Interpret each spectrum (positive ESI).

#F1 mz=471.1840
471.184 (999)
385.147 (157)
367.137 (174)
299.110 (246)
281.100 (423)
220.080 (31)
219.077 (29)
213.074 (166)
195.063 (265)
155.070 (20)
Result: Likely CC(O)CC(=O)OC(C)CC(=O)OC(C)CC(=O)OC(C)CC(=O)OC(C)CC(=O)O (C20H32O11, [M+Na]+). (p = 0.77). RT 7.4 min.
Peak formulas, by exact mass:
471.184 C20H32NaO11+ (precursor)
385.147 C16H26NaO9+
367.137 C16H24NaO8+
299.110 C12H20NaO7+
281.100 C12H18NaO6+
213.074 C8H14NaO5+
195.063 C8H12NaO4+
155.070 C8H11O3+
Candidates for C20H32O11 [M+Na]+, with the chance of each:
CC(O)CC(=O)OC(C)CC(=O)OC(C)CC(=O)OC(C)CC(=O)OC(C)CC(=O)O: 77%
not listed: 23%

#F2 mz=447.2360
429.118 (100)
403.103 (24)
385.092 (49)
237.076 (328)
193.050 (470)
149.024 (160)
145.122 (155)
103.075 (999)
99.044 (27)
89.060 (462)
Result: Fragments with one fitting formula: 145.122 C8H17O2+, 103.075 C5H11O2+, 89.060 C4H9O2+. Commonly read as 89.060 (polyethylene glycol unit), though other structures fit. Tentative formulas, best first: C23H36NaO7+ (score 0.24, explains 86%). RT 7.5 min.

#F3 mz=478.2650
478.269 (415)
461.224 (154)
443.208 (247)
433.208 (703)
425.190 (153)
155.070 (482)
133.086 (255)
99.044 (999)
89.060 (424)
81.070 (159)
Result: C22H40NO10+; most likely C22H36O10 as [M+NH4]+. No structure assigned. This scan alone may not settle the call. (p = 0.78). RT 7.6 min.
Peak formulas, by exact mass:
478.269 C22H40NO10+ (precursor)
433.208 C20H33O10+
155.070 C8H11O3+
133.086 C6H13O3+
99.044 C5H7O2+
89.060 C4H9O2+
81.070 C6H9+

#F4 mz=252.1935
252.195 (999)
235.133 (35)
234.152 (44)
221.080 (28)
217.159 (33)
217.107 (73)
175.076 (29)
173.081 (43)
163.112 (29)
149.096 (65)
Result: The ion is C13H27NNaO2+. Another ion of the same compound would help confirm this. RT 7.6 min.

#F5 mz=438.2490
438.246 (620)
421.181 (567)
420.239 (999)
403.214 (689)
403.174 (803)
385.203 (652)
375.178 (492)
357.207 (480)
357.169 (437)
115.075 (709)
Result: Neutral losses: H2O to 420.239. Fragments with one fitting formula: 115.075 C6H11O2+. RT 7.7 min.

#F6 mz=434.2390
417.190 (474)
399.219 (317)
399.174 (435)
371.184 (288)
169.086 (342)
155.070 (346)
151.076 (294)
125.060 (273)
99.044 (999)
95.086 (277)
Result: The ion is C20H36NO9+. This scan alone may not settle the call. (p = 0.94). RT 7.7 min.
Peak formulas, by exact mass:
169.086 C9H13O3+
155.070 C8H11O3+
151.076 C9H11O2+
125.060 C7H9O2+
99.044 C5H7O2+
95.086 C7H11+

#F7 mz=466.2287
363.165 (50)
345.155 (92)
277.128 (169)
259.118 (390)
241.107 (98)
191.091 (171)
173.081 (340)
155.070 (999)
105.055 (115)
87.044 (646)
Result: Likely CC(O)CC(=O)OC(C)CC(=O)OC(C)CC(=O)OC(C)CC(=O)OC(C)CC(=O)O (C20H32O11, [M+NH4]+). (p = 0.74). RT 7.4 min.
Peak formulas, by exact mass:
363.165 C16H27O9+
345.155 C16H25O8+
277.128 C12H21O7+
259.118 C12H19O6+
241.107 C12H17O5+
191.091 C8H15O5+
173.081 C8H13O4+
155.070 C8H11O3+
105.055 C4H9O3+
87.044 C4H7O2+
Candidates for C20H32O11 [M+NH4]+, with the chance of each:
CC(O)CC(=O)OC(C)CC(=O)OC(C)CC(=O)OC(C)CC(=O)OC(C)CC(=O)O: 74%
not listed: 26%

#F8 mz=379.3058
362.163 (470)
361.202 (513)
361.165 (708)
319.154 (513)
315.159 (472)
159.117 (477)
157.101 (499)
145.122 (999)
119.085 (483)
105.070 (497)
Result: Best ion formula, uncertain: C20H43O6+. The call may need more than this one scan. (p = 0.60). RT 7.3 min.
Peak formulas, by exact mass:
159.117 C12H15+
157.101 C12H13+
145.122 C8H17O2+
119.085 C9H11+
105.070 C8H9+

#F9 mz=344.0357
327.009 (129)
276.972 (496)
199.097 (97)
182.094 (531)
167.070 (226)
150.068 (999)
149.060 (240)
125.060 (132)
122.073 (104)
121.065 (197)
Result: Neutral losses: NH3 to 327.009. Fragments with one fitting formula: 125.060 C7H9O2+, 121.065 C8H9O+. Tentative formulas, best first: C14H15ClNO5S+ (score 0.43, explains 98%). RT 7.8 min.

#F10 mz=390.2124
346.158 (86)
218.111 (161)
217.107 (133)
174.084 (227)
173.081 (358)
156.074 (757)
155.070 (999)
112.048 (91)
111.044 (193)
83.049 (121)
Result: C18H32NO8+; most likely C18H28O8 as [M+NH4]+. No structure assigned. (p = 0.80). RT 7.6 min.
Peak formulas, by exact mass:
217.107 C10H17O5+
173.081 C8H13O4+
155.070 C8H11O3+
111.044 C6H7O2+
83.049 C5H7O+

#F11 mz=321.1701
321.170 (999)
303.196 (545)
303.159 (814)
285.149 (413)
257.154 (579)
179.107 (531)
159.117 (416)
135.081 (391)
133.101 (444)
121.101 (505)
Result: C18H25O5+; most likely C18H24O5 as [M+H]+. No structure assigned. (p = 0.90). RT 7.8 min.
Peak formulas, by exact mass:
321.170 C18H25O5+ (precursor)
303.159 C18H23O4+
285.149 C18H21O3+
257.154 C17H21O2+
179.107 C11H15O2+
159.117 C12H15+
135.081 C9H11O+
133.101 C10H13+
121.101 C9H13+

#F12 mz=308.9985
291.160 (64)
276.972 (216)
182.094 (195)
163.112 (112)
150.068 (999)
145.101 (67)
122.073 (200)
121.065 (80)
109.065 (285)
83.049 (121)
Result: Neutral losses: CH4O to 276.972. Fragments with one fitting formula: 83.049 C5H7O+. Tentative formulas, best first: C14H10ClO4S+ (score 0.11, explains 57%). RT 7.7 min.

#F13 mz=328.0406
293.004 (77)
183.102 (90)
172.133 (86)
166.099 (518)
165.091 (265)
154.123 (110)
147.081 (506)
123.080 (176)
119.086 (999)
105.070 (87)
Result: Fragments with one fitting formula: 123.080 C8H11O+, 119.086 C9H11+, 105.070 C8H9+. Tentative formulas, best first: C14H15ClNO4S+ (score 0.41, explains 80%). RT 7.4 min.

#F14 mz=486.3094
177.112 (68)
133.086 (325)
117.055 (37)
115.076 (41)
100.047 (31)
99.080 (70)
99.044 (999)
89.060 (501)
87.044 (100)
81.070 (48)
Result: Fragments with one fitting formula: 133.086 C6H13O3+, 99.080 C6H11O+, 99.044 C5H7O2+, 89.060 C4H9O2+, 87.044 C4H7O2+. Commonly read as 133.086 (polyethylene glycol unit), 89.060 (polyethylene glycol unit), though other structures fit. RT 7.3 min.

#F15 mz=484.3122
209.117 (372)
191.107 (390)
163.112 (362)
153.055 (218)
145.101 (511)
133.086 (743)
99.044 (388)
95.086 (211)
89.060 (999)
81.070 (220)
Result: C22H46NO10+; most likely C22H42O10 as [M+NH4]+. No structure assigned. (p = 0.80). RT 7.4 min.
Peak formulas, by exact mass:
209.117 C12H17O3+
191.107 C12H15O2+
163.112 C11H15O+
153.055 C8H9O3+
145.101 C11H13+
133.086 C6H13O3+
99.044 C5H7O2+
95.086 C7H11+
89.060 C4H9O2+
81.070 C6H9+

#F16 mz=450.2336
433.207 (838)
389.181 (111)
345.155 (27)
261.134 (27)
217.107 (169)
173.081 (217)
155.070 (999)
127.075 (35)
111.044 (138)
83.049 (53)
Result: Likely 1,4,7,14,17,20-hexaoxacyclohexacosane-8,13,21,26-tetrone, O=C1CCCCC(=O)OCCOCCOC(=O)CCCCC(=O)OCCOCCO1 (C20H32O10, [M+NH4]+). Likely class: Carboxylic acids and derivatives. (p = 0.73). RT 7.6 min.
Peak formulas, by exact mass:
433.207 C20H33O10+
389.181 C18H29O9+
217.107 C10H17O5+
173.081 C8H13O4+
155.070 C8H11O3+
111.044 C6H7O2+
83.049 C5H7O+
Candidates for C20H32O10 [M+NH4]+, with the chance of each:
1,4,7,14,17,20-hexaoxacyclohexacosane-8,13,21,26-tetrone, O=C1CCCCC(=O)OCCOCCOC(=O)CCCCC(=O)OCCOCCO1: 73%
not listed: 27%

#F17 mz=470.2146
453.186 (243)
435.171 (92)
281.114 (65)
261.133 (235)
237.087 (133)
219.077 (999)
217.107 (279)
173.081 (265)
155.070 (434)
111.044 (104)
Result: Tentative formulas, best first: C21H32N3O9+ (score 0.52, explains 90%). If C21H32N3O9+: peaks explained: 453.186 C21H29N2O9+, 281.114 C13H17N2O5+, 261.133 C12H21O6+, 237.087 C11H13N2O4+, 219.077 C11H11N2O3+, 217.107 C10H17O5+, 173.081 C8H13O4+, 155.070 C8H11O3+, 111.044 C6H7O2+. RT 7.4 min.

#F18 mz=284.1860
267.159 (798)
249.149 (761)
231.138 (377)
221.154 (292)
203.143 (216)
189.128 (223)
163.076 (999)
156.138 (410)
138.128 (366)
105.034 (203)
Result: The ion is C15H26NO4+. (p = 1.00). RT 7.7 min.
Peak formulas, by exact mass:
267.159 C15H23O4+
249.149 C15H21O3+
231.138 C15H19O2+
221.154 C14H21O2+
203.143 C14H19O+
189.128 C13H17O+
156.138 C9H18NO+
105.034 C7H5O+

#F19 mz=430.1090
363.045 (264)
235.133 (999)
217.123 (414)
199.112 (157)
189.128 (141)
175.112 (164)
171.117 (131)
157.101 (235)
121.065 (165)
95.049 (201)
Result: Fragments with one fitting formula: 171.117 C13H15+, 157.101 C12H13+, 121.065 C8H9O+, 95.049 C6H7O+. Tentative formulas, best first: C16H20N3O11+ (score 0.47, explains 100%). RT 7.7 min.

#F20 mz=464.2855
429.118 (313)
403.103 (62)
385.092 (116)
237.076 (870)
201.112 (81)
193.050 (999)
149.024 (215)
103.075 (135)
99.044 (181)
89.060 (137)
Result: C22H42NO9+; most likely C22H38O9 as [M+NH4]+. No structure assigned. This scan alone may not settle the call. (p = 0.80). RT 7.5 min.
Peak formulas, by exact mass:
237.076 C12H13O5+
201.112 C10H17O4+
193.050 C10H9O4+
149.024 C8H5O3+
103.075 C5H11O2+
99.044 C5H7O2+
89.060 C4H9O2+

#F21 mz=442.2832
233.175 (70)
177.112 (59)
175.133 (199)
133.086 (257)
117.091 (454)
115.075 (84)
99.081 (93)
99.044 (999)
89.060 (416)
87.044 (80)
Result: Best ion formula, uncertain: C20H44NO7S+. Another ion of the same compound would help confirm this. (p = 0.54). RT 7.3 min.
Peak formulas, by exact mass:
233.175 C12H25O4+
177.112 C8H17O4+
175.133 C9H19O3+
133.086 C6H13O3+
117.091 C6H13O2+
115.075 C6H11O2+
99.081 C6H11O+
99.044 C5H7O2+
89.060 C4H9O2+
87.044 C4H7O2+

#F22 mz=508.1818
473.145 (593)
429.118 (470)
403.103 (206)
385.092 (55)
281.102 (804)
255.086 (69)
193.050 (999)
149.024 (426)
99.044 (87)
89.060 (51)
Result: Tentatively O=C(OCCO)c1ccc(C(=O)OCCOC(=O)c2ccc(C(=O)OCCOCCO)cc2)cc1 or a related isomer (C24H26O11, [M+NH4]+). (p = 0.51). RT 7.5 min.
Peak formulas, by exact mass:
473.145 C24H25O10+
429.118 C22H21O9+
403.103 C20H19O9+
281.102 C14H17O6+
255.086 C12H15O6+
193.050 C10H9O4+
149.024 C8H5O3+
99.044 C5H7O2+
89.060 C4H9O2+
Candidates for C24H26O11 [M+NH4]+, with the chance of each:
O=C(OCCO)c1ccc(C(=O)OCCOC(=O)c2ccc(C(=O)OCCOCCO)cc2)cc1: 14%
not listed: 86%

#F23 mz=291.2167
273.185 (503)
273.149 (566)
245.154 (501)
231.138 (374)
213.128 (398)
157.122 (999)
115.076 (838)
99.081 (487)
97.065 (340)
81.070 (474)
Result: Best ion formula, uncertain: C15H31O5+. This scan alone may not settle the call. (p = 0.74). RT 7.6 min.
Peak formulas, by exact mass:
157.122 C9H17O2+
115.076 C6H11O2+
99.081 C6H11O+
97.065 C6H9O+
81.070 C6H9+

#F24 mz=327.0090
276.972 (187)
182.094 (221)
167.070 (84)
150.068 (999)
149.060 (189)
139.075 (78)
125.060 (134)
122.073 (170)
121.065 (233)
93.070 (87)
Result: Fragments with one fitting formula: 125.060 C7H9O2+, 121.065 C8H9O+, 93.070 C7H9+. Tentative formulas, best first: C14H12ClO5S+ (score 0.11, explains 88%). RT 7.7 min.

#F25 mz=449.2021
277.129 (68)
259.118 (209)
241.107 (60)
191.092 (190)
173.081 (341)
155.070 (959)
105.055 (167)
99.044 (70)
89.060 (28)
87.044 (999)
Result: [M+H]+ of C20H32O11; best candidate, uncertain: CC(O)CC(=O)OC(C)CC(=O)OC(C)CC(=O)OC(C)CC(=O)OC(C)CC(=O)O. (p = 0.51). RT 7.3 min.
Peak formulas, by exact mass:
277.129 C12H21O7+
259.118 C12H19O6+
241.107 C12H17O5+
191.092 C8H15O5+
173.081 C8H13O4+
155.070 C8H11O3+
105.055 C4H9O3+
99.044 C5H7O2+
87.044 C4H7O2+
Candidates, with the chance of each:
CC(O)CC(=O)OC(C)CC(=O)OC(C)CC(=O)OC(C)CC(=O)OC(C)CC(=O)O as [M+H]+: 51%
CC(O)CC(=O)OC(C)CC(=O)OCC(OC(=O)CC(C)OC(=O)CC(C)O)C(O)CO as [M+H-H2O]+: 6%
CC(O)CC(=O)OC(C)CC(=O)OCC(O)C(O)COC(=O)CC(C)OC(=O)CC(C)O as [M+H-H2O]+: 5%
CC(O)CC(=O)OC(C)CC(=O)OC(CO)C(CO)OC(=O)CC(C)OC(=O)CC(C)O as [M+H-H2O]+: 5%
CC(O)CC(=O)OCC(OC(=O)CC(C)O)C(COC(=O)CC(C)O)OC(=O)CC(C)O as [M+H-H2O]+: 4%
not listed: 29%

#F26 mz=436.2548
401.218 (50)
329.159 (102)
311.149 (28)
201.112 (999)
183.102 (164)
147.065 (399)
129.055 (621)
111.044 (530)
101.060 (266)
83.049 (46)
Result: [M+NH4]+ of C20H34O9; best candidate, uncertain: (AA-BD)2 linear, O=C(O)CCCCC(=O)OCCCCOC(=O)CCCCC(=O)OCCCCO. Likely class: Hydroxy acids and derivatives. (p = 0.63). RT 7.5 min.
Peak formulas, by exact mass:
401.218 C20H33O8+
201.112 C10H17O4+
183.102 C10H15O3+
147.065 C6H11O4+
129.055 C6H9O3+
111.044 C6H7O2+
101.060 C5H9O2+
83.049 C5H7O+
Candidates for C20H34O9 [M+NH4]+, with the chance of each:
(AA-BD)2 linear, O=C(O)CCCCC(=O)OCCCCOC(=O)CCCCC(=O)OCCCCO: 63%
not listed: 37%

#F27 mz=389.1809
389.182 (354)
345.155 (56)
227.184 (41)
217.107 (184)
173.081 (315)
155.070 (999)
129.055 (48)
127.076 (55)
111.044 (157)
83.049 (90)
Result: Tentatively 1,4,7,14,17-pentaoxacyclotricosane-8,13,18,23-tetrone, O=C1CCCCC(=O)OCCOC(=O)CCCCC(=O)OCCOCCO1 or a related isomer (C18H28O9, [M+H]+). Likely class: Carboxylic acids and derivatives. (p = 0.51). RT 7.7 min.
Peak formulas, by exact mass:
389.182 C18H29O9+ (precursor)
345.155 C16H25O8+
217.107 C10H17O5+
173.081 C8H13O4+
155.070 C8H11O3+
129.055 C6H9O3+
127.076 C7H11O2+
111.044 C6H7O2+
83.049 C5H7O+
Candidates, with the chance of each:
1,4,7,14,17-pentaoxacyclotricosane-8,13,18,23-tetrone, O=C1CCCCC(=O)OCCOC(=O)CCCCC(=O)OCCOCCO1 as [M+H]+: 11%
O=C(CCCCC(=O)OCCOC(=O)CCCCC(=O)OCCO)OCCO as [M+H-H2O]+: 5%
O=C(O)CCCCC(=O)OCCOCCOCCOC(=O)CCCCC(=O)O as [M+H-H2O]+: 4%
not listed: 80%

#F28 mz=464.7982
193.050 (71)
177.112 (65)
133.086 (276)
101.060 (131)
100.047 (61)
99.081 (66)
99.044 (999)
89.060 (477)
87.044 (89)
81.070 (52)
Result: Fragments with one fitting formula: 133.086 C6H13O3+, 101.060 C5H9O2+, 99.081 C6H11O+, 99.044 C5H7O2+, 89.060 C4H9O2+, 87.044 C4H7O2+, 81.070 C6H9+. Commonly read as 133.086 (polyethylene glycol unit), 89.060 (polyethylene glycol unit), though other structures fit. RT 7.3 min.

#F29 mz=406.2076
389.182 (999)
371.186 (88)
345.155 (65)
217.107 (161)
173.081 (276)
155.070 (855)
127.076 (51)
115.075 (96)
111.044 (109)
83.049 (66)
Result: [M+NH4]+ of C18H28O9; best candidate, uncertain: 1,4,7,14,17-pentaoxacyclotricosane-8,13,18,23-tetrone, O=C1CCCCC(=O)OCCOC(=O)CCCCC(=O)OCCOCCO1. (p = 0.61). RT 7.7 min.
Peak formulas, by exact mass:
389.182 C18H29O9+
345.155 C16H25O8+
217.107 C10H17O5+
173.081 C8H13O4+
155.070 C8H11O3+
127.076 C7H11O2+
115.075 C6H11O2+
111.044 C6H7O2+
83.049 C5H7O+
Candidates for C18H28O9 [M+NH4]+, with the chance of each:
1,4,7,14,17-pentaoxacyclotricosane-8,13,18,23-tetrone, O=C1CCCCC(=O)OCCOC(=O)CCCCC(=O)OCCOCCO1: 61%
not listed: 39%

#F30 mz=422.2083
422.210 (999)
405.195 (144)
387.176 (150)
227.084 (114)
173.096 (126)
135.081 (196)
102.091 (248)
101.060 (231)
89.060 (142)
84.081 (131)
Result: Best ion formula, uncertain: C23H33ClNO4+. (p = 0.53). RT 7.3 min.
Peak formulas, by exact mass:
422.210 C23H33ClNO4+ (precursor)
227.084 C12H16ClO2+
173.096 C12H13O+
135.081 C9H11O+
102.091 C5H12NO+
101.060 C5H9O2+
84.081 C5H10N+

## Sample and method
Source given for the study: environmental samples
MS platform: Q Exactive
Preparation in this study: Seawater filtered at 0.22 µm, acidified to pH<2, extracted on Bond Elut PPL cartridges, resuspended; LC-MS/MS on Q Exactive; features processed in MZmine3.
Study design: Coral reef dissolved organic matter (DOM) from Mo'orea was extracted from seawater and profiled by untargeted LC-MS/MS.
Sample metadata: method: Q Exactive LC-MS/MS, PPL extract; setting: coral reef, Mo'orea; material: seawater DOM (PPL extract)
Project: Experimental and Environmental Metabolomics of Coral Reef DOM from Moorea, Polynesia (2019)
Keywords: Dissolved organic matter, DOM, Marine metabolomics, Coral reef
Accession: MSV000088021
